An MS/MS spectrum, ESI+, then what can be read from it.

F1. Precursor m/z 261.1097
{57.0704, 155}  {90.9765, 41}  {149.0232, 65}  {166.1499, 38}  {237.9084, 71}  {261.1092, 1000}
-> C13H18NaO4+; most likely C13H18O4 as [M+Na]+. No structure assigned. Retention time: 1.3 min.
Chance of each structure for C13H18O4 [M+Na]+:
6% 2-butoxyethyl 2-hydroxybenzoate, CCCCOCCOC(=O)c1ccccc1O
4% 4-hydroxy-6-methyl-3-(5-methylhexanoyl)pyran-2-one, Cc1cc(O)c(C(=O)CCCC(C)C)c(=O)o1 (in silico)
90% other
Annotated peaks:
261.1092 C13H18NaO4+ precursor
149.0232 C8H5O3+
57.0704 C4H9+

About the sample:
Species: Homo sapiens
MS platform: Q Exactive
Run type: standard
Method: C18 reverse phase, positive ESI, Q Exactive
Extract: ethanol-water (9:1)
Repository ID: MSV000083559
